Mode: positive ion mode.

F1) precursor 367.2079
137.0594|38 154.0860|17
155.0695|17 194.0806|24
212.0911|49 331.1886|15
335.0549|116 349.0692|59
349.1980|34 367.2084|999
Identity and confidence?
Composition C18H32NaO6+; not identified further. This ion alone may not settle the call. Elutes at 10.8 min.

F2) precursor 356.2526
86.0964|217(C5H12N+) 98.0961|359(C6H12N+)
100.1120|179(C6H14N+) 126.0912|355(C7H12NO+)
183.1852|594(C11H23N2+) 195.0650|293(C10H11O4+)
211.1800|999(C12H23N2O+) 213.0758|254
239.1749|320(C13H23N2O2+) 338.1603|139
Annotation?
Ion formula probably C18H34N3O4+. Elutes at 10.8 min.

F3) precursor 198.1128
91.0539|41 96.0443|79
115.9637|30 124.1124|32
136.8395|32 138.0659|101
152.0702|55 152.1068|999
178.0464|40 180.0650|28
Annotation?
Neutral losses: CH2O2 to 152.1068. By mass alone: 152.1068 C9H14NO+, 152.0702 C8H10NO2+, 96.0443 C5H6NO+. Formula: undetermined. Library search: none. Elutes at 10.8 min.

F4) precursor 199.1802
74.0963|999(C4H12N+) 81.0333|50(C5H5O+)
100.0755|287(C5H10NO+ loss of C6H13N) 109.0278|43
139.1120|39 153.1102|61
155.0886|76 180.1943|40
181.1210|46 199.1802|739(C11H23N2O+ precursor)
What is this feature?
Likely formula C11H22N2O ([M+H]+, ion C11H23N2O+). A better scan would help confirm this. Elutes at 10.9 min.
Candidates for C11H22N2O [M+H]+, with the chance of each: 0.18 3-cyclohexyl-1,1-diethylurea, CCN(CC)C(=O)NC1CCCCC1 | 0.82 not listed

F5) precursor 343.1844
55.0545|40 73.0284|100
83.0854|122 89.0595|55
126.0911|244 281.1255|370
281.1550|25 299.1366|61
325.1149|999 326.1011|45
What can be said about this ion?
By mass alone: 126.0911 C7H12NO+, 89.0595 C4H9O2+, 83.0854 C6H11+, 73.0284 C3H5O2+. Formula: undetermined. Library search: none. Elutes at 10.9 min.

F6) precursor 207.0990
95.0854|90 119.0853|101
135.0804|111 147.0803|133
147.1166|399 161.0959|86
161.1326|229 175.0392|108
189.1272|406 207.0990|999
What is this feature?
Ion formula probably C10H16NaO3+. This ion alone may not settle the call. Elutes at 10.9 min.

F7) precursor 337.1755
124.0757|81(C7H10NO+) 136.0755|29
142.0494|59(C6H8NO3+) 164.0703|456(C9H10NO2+)
182.0810|999(C9H12NO3+) 227.0806|34
245.1277|60(C14H17N2O2+ loss of C3H8O3) 287.1390|182(C16H19N2O3+ loss of CH6O2)
302.1390|34 319.1640|127(C17H23N2O4+ loss of H2O)
What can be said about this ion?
Ion formula probably C17H25N2O5+. A better scan would help confirm this. Elutes at 11.0 min.

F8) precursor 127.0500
53.0388|49(C4H5+ loss of CH2N2O2) 55.0181|44(C3H3O+ loss of C2H4N2O)
71.0492|72(C4H7O+ loss of CN2O) 84.0443|66(C4H6NO+ loss of HNCO)
95.0490|51 99.0438|46
109.0283|48 109.0396|49(C5H5N2O+ loss of H2O)
110.0235|213(C5H4NO2+ loss of NH3) 127.0499|999(C5H7N2O2+ precursor)
What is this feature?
[M+H]+ of C5H6N2O2, probably Thymine, Cc1cnc(O)nc1O. Elutes at 11.0 min.
Candidates for C5H6N2O2 [M+H]+, with the chance of each: 0.86 Thymine, Cc1cnc(O)nc1O | 0.14 not listed

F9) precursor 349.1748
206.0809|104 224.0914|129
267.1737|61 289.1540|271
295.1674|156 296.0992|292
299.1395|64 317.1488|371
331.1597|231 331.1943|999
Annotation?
Neutral losses: CH4O to 317.1488, C2H4O2 to 289.1540. Formula: undetermined. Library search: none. Elutes at 11.1 min.

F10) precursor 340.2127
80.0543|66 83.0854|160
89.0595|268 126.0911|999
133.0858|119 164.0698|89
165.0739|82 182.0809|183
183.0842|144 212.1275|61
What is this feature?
By mass alone: 133.0858 C6H13O3+, 126.0911 C7H12NO+, 89.0595 C4H9O2+, 83.0854 C6H11+. Often a marker: 89.0595 (polyethylene glycol unit); isomers are possible. Formula: undetermined. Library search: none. Elutes at 11.1 min.

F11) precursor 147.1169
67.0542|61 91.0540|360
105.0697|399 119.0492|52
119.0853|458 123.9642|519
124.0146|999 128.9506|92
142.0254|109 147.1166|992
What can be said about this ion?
Composition C11H15+; not identified further. A better scan would help confirm this. Elutes at 11.1 min.

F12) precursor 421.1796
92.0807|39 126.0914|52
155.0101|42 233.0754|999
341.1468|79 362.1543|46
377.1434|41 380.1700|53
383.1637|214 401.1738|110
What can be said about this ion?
Neutral losses: HF to 401.1738. By mass alone: 126.0914 C7H12NO+. Formula: undetermined. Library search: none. Elutes at 11.1 min.

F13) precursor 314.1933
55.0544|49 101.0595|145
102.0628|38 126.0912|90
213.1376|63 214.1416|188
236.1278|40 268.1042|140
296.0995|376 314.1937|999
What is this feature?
By mass alone: 101.0595 C5H9O2+, 55.0544 C4H7+. Formula: undetermined. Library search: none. Elutes at 11.1 min.

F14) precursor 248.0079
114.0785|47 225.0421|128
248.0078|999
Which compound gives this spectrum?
Composition C10H8ClNNaO3+; not identified further. This ion alone may not settle the call. Elutes at 11.2 min.

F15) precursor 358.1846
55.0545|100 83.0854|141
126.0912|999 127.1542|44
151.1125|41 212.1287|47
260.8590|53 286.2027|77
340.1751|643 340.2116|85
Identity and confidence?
Neutral losses: H2O to 340.1751. Candidate ion formulas, none certain: C17H28NO7+ (score 0.94, explains 58%). If right, neutral C17H27NO7, [M+H]+. Under C17H28NO7+: main product ions: 340.1751 C17H26NO6+, 212.1287 C11H18NO3+, 151.1125 C10H15O+, 126.0912 C7H12NO+, 83.0854 C6H11+, 55.0545 C4H7+. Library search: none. Elutes at 11.2 min.

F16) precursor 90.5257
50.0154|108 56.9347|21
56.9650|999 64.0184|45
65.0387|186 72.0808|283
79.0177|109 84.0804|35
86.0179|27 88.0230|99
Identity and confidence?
Formula: undetermined. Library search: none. Elutes at 11.2 min.

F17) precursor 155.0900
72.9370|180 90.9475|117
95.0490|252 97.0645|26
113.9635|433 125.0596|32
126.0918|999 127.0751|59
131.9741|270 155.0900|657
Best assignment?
Formula: undetermined. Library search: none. Elutes at 11.2 min.

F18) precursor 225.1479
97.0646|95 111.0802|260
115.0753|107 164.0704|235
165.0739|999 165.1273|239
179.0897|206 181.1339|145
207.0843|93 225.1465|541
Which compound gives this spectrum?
Ion formula probably C13H21O3+. The call may need more than this one scan. Elutes at 11.3 min.

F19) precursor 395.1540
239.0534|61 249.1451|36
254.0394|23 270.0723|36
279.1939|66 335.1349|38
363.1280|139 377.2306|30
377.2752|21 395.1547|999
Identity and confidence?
Neutral losses: CH4O to 363.1280. Formula: undetermined. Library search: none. Elutes at 11.3 min.

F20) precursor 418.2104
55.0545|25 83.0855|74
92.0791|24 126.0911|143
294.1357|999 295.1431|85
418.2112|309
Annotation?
By mass alone: 126.0911 C7H12NO+, 83.0855 C6H11+. Formula: undetermined. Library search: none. Elutes at 11.3 min.

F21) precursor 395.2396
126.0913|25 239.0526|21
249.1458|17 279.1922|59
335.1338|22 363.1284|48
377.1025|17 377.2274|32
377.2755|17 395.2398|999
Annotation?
By mass alone: 126.0913 C7H12NO+. Formula: undetermined. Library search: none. Elutes at 11.3 min.

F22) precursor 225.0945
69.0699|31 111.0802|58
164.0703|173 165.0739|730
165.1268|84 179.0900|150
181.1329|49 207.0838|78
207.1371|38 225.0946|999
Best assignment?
Composition C11H14NO4+; not identified further. The selected precursor is its M+1 isotope peak. Elutes at 11.3 min.

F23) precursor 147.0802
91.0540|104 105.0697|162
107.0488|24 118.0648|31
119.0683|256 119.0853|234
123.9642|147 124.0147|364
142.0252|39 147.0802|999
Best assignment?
Composition C10H11O+; not identified further. Elutes at 11.4 min.

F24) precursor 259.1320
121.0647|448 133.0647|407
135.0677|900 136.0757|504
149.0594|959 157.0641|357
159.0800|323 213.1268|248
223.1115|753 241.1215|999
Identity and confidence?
Neutral losses: H2O to 241.1215, 2 H2O to 223.1115, CH2O2 to 213.1268. By mass alone: 136.0757 C8H10NO+, 121.0647 C8H9O+. Often a marker: 136.0757 (tyrosine immonium); isomers are possible. Formula: undetermined. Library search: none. Elutes at 11.4 min.

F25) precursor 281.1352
81.0699|31(C6H9+) 95.0855|28(C7H11+)
119.0857|40(C9H11+) 133.0642|65(C9H9O+)
171.1158|29 221.0805|29
239.0900|27 281.1357|999(C13H22NaO5+ precursor)
Which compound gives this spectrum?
Ion formula probably C13H22NaO5+. This ion alone may not settle the call. Elutes at 11.4 min.

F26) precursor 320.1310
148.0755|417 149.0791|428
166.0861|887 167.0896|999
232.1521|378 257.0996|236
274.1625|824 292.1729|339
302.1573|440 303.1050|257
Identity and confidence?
Neutral losses: NH3 to 303.1050. Formula: undetermined. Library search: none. Elutes at 11.4 min.

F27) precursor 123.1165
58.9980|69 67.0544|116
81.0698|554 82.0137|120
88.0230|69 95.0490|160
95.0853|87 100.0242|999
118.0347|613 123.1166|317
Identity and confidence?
Ion formula probably C9H15+. Elutes at 11.4 min.

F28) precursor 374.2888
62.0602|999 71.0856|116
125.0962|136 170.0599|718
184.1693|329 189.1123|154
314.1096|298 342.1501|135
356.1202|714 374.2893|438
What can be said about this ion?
By mass alone: 125.0962 C8H13O+, 71.0856 C5H11+, 62.0602 C2H8NO+. Formula: undetermined. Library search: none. Elutes at 11.5 min.

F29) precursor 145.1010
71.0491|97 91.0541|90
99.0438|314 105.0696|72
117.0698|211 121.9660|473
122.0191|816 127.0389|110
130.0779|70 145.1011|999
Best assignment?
Ion formula probably C11H13+. Much of the strong signal is not assigned to this ion. Elutes at 11.6 min.

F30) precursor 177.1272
59.0493|198(C3H7O+) 91.0540|13(C7H7+ loss of C5H10O)
117.0697|20(C9H9+ loss of C3H8O) 119.0853|23(C9H11+ loss of C3H6O)
130.0652|27 131.0685|282
131.0840|50 149.0959|42(C10H13O+ loss of C2H4)
159.1166|111(C12H15+ loss of H2O) 177.1271|999(C12H17O+ precursor)
What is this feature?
Composition C12H17O+; not identified further. Elutes at 11.6 min.

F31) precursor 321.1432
83.0853|70(C6H11+) 108.0806|191(C7H10N+)
126.0911|327(C7H12NO+) 150.0911|484(C9H12NO+)
168.1016|999(C9H14NO2+) 178.0860|579(C10H12NO2+)
196.0965|332(C10H14NO3+) 275.1747|507
293.1852|135 303.1695|451
Identity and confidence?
Ion formula probably C16H21N2O5+. A better scan would help confirm this. Elutes at 11.6 min.

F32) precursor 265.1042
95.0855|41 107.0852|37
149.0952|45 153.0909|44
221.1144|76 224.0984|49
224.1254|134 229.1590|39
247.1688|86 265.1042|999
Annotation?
Neutral losses: CO2 to 221.1144. By mass alone: 153.0909 C9H13O2+, 107.0852 C8H11+, 95.0855 C7H11+. Formula: undetermined. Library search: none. Elutes at 11.6 min.

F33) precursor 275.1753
83.0854|48(C6H11+) 108.0808|53(C7H10N+)
126.0911|120(C7H12NO+) 133.1010|41(C10H13+)
147.1160|32 150.0912|999(C9H12NO+)
233.1642|92(C14H21N2O+ loss of C2H2O) 257.1894|21
275.1742|486(C16H23N2O2+ precursor)
Best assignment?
Likely formula C16H22N2O2 ([M+H]+, ion C16H23N2O2+). Elutes at 11.6 min.

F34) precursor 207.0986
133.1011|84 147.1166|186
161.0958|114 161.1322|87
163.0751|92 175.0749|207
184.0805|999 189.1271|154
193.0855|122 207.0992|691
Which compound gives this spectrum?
Ion formula probably C10H16NaO3+. The call may need more than this one scan. Much of the strong signal is not assigned to this ion. Elutes at 11.7 min.

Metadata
Source: Homo sapiens
Extract: lyophilized
Material: stool
Method: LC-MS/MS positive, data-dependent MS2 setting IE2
Treatment: vegan diet
Study: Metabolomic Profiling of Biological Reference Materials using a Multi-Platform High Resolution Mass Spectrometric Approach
